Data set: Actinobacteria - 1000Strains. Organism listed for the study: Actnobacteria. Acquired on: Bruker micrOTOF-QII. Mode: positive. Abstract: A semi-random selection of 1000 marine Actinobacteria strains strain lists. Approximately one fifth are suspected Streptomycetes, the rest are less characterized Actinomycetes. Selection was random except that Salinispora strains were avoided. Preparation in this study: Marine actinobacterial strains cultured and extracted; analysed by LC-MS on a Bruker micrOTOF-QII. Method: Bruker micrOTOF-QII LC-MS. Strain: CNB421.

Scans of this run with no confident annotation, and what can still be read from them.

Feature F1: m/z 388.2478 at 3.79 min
> 276.1202 377 (C13H19NNaO4+)
> 277.1296 82
> 328.2277 45
> 385.2995 53
> 388.2456 999 (C21H35NNaO4+ precursor)
ID: Tentative composition C21H35NNaO4+. This scan alone may not settle the call.

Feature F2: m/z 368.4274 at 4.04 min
> 254.2822 32 (C17H36N+)
> 256.2989 160 (C17H38N+)
> 257.3051 25
> 368.4247 999 (C25H54N+ precursor)
ID: [M]+ of C25H54N; best candidate, uncertain: methyltrioctylammonium, CCCCCCCC[N+](C)(CCCCCCCC)CCCCCCCC. Likely class: Organonitrogen compounds.
Ranked candidates for C25H54N [M]+: methyltrioctylammonium, CCCCCCCC[N+](C)(CCCCCCCC)CCCCCCCC 62% | CCCCCCCCCCCCCCC[N+](C)(C)CCCCCCCC (in silico) 3% | something else 35%

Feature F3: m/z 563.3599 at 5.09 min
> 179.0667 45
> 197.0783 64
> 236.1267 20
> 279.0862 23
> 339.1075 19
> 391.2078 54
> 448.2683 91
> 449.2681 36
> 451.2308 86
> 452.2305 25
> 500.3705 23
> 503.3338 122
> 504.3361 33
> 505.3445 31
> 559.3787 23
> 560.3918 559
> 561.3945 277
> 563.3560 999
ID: Tentative composition C30H52NaO8+.

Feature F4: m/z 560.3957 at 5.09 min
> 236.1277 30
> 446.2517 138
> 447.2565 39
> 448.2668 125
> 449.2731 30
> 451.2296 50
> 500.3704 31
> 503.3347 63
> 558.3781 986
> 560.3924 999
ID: Tentative composition C31H55NNaO6+. This scan alone may not settle the call.

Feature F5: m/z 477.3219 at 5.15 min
> 153.0489 47
> 171.0615 61 (C6H12NaO4+)
> 172.0635 8
> 253.0739 10
> 305.1718 49 (C16H26NaO4+)
> 306.1793 8
> 365.1947 156 (C18H30NaO6+)
> 366.1962 32
> 417.2984 111 (C24H42NaO4+)
> 418.2967 26
> 475.3225 8
> 477.3196 999 (C26H46NaO6+ precursor)
ID: Tentative composition C26H46NaO6+.

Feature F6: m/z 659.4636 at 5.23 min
> 228.1362 306
> 246.1493 605 (C15H20NO2+)
> 247.1354 290
> 256.1346 299 (C16H18NO2+)
> 269.1463 329 (C11H22N2NaO4+)
> 274.1470 513
> 292.1537 980
> 293.1512 281
> 310.1716 263
> 374.1601 338 (C18H25NNaO6+)
> 426.2625 273 (C24H37NNaO4+)
> 486.2799 679 (C26H41NNaO6+)
> 538.3815 350
> 546.2976 295
> 577.4508 263
> 598.4073 803 (C34H57NNaO6+)
> 599.4250 999 (C35H60NaO6+)
> 600.4353 286
ID: Likely formula C36H64N2O7 ([M+Na]+, ion C36H64N2NaO7+). This scan alone may not settle the call.

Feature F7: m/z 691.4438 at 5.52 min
> 205.0844 48
> 233.0772 66 (C11H14NaO4+)
> 234.0839 29
> 251.0900 132
> 269.1040 116 (C13H17O6+)
> 325.1675 39 (C17H25O6+)
> 459.2743 47 (C25H40NaO6+)
> 516.3315 33
> 519.2969 67 (C27H44NaO8+)
> 520.2949 32
> 571.3989 28
> 579.3133 36 (C29H48NaO10+)
> 628.4565 33
> 631.4173 143 (C35H60NaO8+)
> 632.4237 65
> 688.4775 168
> 689.4812 92
> 691.4399 999 (C37H64NaO10+ precursor)
ID: Tentative composition C37H64NaO10+.

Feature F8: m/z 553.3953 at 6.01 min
> 263.1968 54 (C15H28NaO2+)
> 313.1822 999
> 314.1843 178
> 315.1791 62
> 553.3904 591 (C30H58NaO5S+ precursor)
ID: Likely formula C30H58O5S ([M+Na]+, ion C30H58NaO5S+).
Ranked candidates for C30H58O5S [M+Na]+: Didodecyl 3,3'-sulphinylbispropionate, CCCCCCCCCCCCOC(=O)CC[S+]([O-])CCC(=O)OCCCCCCCCCCCC 37% | something else 63%

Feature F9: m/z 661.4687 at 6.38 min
> 179.0663 21 (C8H12NaO3+)
> 207.0610 44 (C9H12NaO4+)
> 225.0738 97
> 377.1912 51 (C19H30NaO6+)
> 437.2147 52 (C21H34NaO8+)
> 489.3196 77 (C27H46NaO6+)
> 490.3142 27
> 549.3428 113 (C29H50NaO8+)
> 550.3428 34
> 601.4474 105
> 602.4445 54
> 658.5023 62
> 659.5011 56
> 661.4637 999 (C37H66NaO8+ precursor)
ID: Likely formula C37H66O8 ([M+Na]+, ion C37H66NaO8+). This scan alone may not settle the call.

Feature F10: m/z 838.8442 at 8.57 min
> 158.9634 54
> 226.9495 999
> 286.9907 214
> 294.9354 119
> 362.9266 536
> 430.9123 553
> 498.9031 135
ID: Probably not a sample metabolite as such: salt cluster ion, C12H8O20F6Na11+.
